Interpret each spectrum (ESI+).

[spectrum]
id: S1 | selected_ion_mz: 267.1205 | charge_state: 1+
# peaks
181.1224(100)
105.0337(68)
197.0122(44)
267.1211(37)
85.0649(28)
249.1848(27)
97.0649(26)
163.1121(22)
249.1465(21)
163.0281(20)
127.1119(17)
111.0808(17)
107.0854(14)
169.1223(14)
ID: Best ion formula, uncertain: C12H20NaO5+. A better scan would help confirm this. It comes off at 3.4 min.
Fragment ions: 267.1211: C12H20NaO5+ (precursor) | 181.1224: C11H17O2+ (loss of CH3NaO3) | 169.1223: C10H17O2+ (loss of C2H3NaO3) | 163.1121: C11H15O+ | 127.1119: C8H15O+ | 111.0808: C7H11O+ | 107.0854: C8H11+ | 105.0337: C7H5O+ | 97.0649: C6H9O+ | 85.0649: C5H9O+

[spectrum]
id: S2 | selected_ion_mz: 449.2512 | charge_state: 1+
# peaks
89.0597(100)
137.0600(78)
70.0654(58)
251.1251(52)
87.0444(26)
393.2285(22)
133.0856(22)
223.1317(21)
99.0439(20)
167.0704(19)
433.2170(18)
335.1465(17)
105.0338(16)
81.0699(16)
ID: Small ions: 99.0439 C5H7O2+, 89.0597 C4H9O2+, 87.0444 C4H7O2+, 81.0699 C6H9+, 70.0654 C4H8N+. Formula: undetermined. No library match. It comes off at 3.6 min.

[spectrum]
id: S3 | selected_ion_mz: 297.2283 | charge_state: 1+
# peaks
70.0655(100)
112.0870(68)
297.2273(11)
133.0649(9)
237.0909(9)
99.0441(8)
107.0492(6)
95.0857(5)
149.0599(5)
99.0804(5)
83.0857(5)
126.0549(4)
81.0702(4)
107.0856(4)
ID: Small ions: 112.0870 C5H10N3+, 95.0857 C7H11+, 70.0655 C4H8N+. Tentative formulas, best first: C15H29N4O2+ (95% of fragment height). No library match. It comes off at 3.3 min.

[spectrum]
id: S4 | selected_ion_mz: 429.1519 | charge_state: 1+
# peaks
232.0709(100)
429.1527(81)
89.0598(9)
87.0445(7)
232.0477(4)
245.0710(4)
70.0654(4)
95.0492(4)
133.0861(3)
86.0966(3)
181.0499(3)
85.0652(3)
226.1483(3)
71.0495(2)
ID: Tentatively COc1cc(C(O)C(CO)Oc2c(OC)cc(C=CCO)cc2OC)ccc1O (C21H26O8, [M+Na]+). It comes off at 3.3 min.
Fragment ions: 429.1527: C21H26NaO8+ (precursor) | 232.0709: C11H13NaO4+• | 89.0598: C4H9O2+ | 87.0445: C4H7O2+
Candidates for C21H26O8 [M+Na]+, with the chance of each: COc1cc(C(O)C(CO)Oc2c(OC)cc(C=CCO)cc2OC)ccc1O 0.54 | COc1ccc(C(O)C(CO)Oc2c(OC)cc(C=CCO)cc2OC)cc1O 0.04 | something else 0.42

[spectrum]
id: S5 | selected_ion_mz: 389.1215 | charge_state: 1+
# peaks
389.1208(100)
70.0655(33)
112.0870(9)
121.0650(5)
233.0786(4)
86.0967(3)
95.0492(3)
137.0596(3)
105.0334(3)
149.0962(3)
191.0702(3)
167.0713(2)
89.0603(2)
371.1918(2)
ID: Small ions: 149.0962 C10H13O+, 121.0650 C8H9O+, 112.0870 C5H10N3+, 95.0492 C6H7O+, 89.0603 C4H9O2+, 86.0967 C5H12N+, 70.0655 C4H8N+. Formula: undetermined. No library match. It comes off at 3.4 min.

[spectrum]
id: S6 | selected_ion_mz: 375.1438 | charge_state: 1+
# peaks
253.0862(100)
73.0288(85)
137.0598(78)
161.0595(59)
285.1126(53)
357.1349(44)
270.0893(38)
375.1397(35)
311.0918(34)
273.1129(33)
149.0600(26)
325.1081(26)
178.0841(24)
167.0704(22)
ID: [M+H]+ of C20H22O7; a weak lead is COc1cc(C2Oc3c(OC)cc(C(=O)CCO)cc3C2CO)ccc1O or something close to it. It comes off at 3.3 min.
Fragment ions: 375.1397: C20H23O7+ (precursor) | 357.1349: C20H21O6+ (loss of H2O) | 325.1081: C19H17O5+ (loss of CH6O2) | 311.0918: C18H15O5+ (loss of C2H8O2) | 285.1126: C17H17O4+ (loss of C3H6O3) | 273.1129: C16H17O4+ | 270.0893: C16H14O4+• | 253.0862: C16H13O3+ | 167.0704: C9H11O3+ | 161.0595: C10H9O2+ | 149.0600: C9H9O2+ | 137.0598: C8H9O2+ | 73.0288: C3H5O2+
Candidates for C20H22O7 [M+H]+, with the chance of each: COc1cc(C2Oc3c(OC)cc(C(=O)CCO)cc3C2CO)ccc1O 0.36 | something else 0.64

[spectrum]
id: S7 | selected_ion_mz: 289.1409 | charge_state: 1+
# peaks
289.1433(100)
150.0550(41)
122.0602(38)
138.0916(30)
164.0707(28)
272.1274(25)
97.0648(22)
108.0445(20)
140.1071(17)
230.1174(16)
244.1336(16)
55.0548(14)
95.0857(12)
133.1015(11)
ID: Small ions: 140.1071 C8H14NO+, 138.0916 C8H12NO+, 133.1015 C10H13+, 122.0602 C7H8NO+, 108.0445 C6H6NO+, 97.0648 C6H9O+, 95.0857 C7H11+, 55.0548 C4H7+. Formula: undetermined. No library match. It comes off at 3.5 min.

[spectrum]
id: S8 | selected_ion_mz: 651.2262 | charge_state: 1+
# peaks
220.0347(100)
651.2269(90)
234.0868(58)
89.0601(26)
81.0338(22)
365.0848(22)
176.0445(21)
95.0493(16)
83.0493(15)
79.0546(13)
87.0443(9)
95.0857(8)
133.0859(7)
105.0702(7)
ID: Small ions: 133.0859 C6H13O3+, 105.0702 C8H9+, 95.0857 C7H11+, 95.0493 C6H7O+, 89.0601 C4H9O2+, 87.0443 C4H7O2+, 83.0493 C5H7O+, 81.0338 C5H5O+, 79.0546 C6H7+. Tentative formulas, best first: C29H40NaO15+ (97% of fragment height). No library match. It comes off at 3.3 min.

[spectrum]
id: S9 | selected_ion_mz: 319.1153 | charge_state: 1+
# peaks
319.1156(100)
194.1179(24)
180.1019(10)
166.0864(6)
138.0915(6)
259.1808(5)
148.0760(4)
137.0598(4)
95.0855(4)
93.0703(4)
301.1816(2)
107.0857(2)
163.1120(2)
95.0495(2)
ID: Small ions: 163.1120 C11H15O+, 138.0915 C8H12NO+, 107.0857 C8H11+, 95.0855 C7H11+, 95.0495 C6H7O+, 93.0703 C7H9+. Formula: undetermined. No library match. It comes off at 3.7 min.

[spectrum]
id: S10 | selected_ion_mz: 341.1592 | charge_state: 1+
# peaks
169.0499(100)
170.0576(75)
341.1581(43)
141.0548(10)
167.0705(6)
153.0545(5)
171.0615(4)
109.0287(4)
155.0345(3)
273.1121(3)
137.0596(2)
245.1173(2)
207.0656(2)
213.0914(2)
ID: Tentative formulas, best first: C17H25O7+ (93% of fragment height). The first would be C17H24O7 as [M+H]+. Assuming C17H25O7+: fragment formulas: 169.0499 C8H9O4+, 167.0705 C9H11O3+, 153.0545 C8H9O3+, 141.0548 C7H9O3+, 109.0287 C6H5O2+. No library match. It comes off at 3.4 min.

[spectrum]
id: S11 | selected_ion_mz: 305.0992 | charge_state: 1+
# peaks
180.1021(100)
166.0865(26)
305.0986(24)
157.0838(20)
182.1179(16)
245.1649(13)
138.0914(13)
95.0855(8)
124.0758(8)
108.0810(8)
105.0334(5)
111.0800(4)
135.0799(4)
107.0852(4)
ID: Small ions: 138.0914 C8H12NO+, 124.0758 C7H10NO+, 108.0810 C7H10N+, 95.0855 C7H11+. Formula: undetermined. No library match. It comes off at 3.5 min.

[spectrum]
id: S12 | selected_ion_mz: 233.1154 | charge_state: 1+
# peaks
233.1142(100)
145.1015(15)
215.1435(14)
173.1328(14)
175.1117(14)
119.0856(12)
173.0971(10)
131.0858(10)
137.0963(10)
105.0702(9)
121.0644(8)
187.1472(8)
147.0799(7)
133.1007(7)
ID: C12H18NaO3+; most likely C12H18O3 as [M+Na]+. No structure assigned. It comes off at 3.4 min.
Fragment ions: 233.1142: C12H18NaO3+ (precursor) | 175.1117: C12H15O+ (loss of H3NaO2) | 173.0971: C12H13O+ (loss of H5NaO2) | 147.0799: C10H11O+ (loss of C2H7NaO2) | 145.1015: C11H13+ (loss of CH5NaO3) | 137.0963: C9H13O+ (loss of C3H5NaO2) | 133.1007: C10H13+ | 131.0858: C10H11+ | 121.0644: C8H9O+ | 119.0856: C9H11+ | 105.0702: C8H9+

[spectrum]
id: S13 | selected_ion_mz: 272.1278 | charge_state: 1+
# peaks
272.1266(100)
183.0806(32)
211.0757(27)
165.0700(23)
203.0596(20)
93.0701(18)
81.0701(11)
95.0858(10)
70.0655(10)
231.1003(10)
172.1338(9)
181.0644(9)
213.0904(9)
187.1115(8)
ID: Neutral losses: C3H9NO2 to 181.0644. Tentative formulas, best first: C16H18NO3+ (80% of fragment height). The first would be C16H17NO3 as [M+H]+. Assuming C16H18NO3+: fragments: 213.0904 C14H13O2+, 211.0757 C14H11O2+, 187.1115 C13H15O+, 183.0806 C13H11O+, 181.0644 C13H9O+, 165.0700 C13H9+, 95.0858 C7H11+, 93.0701 C7H9+, 81.0701 C6H9+, 70.0655 C4H8N+. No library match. It comes off at 3.3 min.

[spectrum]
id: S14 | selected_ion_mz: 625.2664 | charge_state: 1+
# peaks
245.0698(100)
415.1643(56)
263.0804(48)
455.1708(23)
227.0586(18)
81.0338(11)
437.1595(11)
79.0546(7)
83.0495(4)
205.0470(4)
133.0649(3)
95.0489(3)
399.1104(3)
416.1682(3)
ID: Small ions: 81.0338 C5H5O+, 79.0546 C6H7+. Formula: undetermined. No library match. It comes off at 3.3 min.

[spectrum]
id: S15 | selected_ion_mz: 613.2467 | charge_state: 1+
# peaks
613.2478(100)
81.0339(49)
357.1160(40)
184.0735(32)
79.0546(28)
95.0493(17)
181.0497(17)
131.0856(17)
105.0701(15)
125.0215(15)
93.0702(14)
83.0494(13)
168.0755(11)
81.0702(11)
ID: Small ions: 131.0856 C10H11+, 105.0701 C8H9+, 95.0493 C6H7O+, 93.0702 C7H9+, 83.0494 C5H7O+, 81.0702 C6H9+, 81.0339 C5H5O+, 79.0546 C6H7+. Formula: undetermined. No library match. It comes off at 3.5 min.

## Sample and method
Organism or sample type: Homo sapiens
Instrument: Q Exactive
Material: feces
Swab type: S2
Method: C18 RP-UHPLC Q Exactive positive
Extract: 50% methanol
Project: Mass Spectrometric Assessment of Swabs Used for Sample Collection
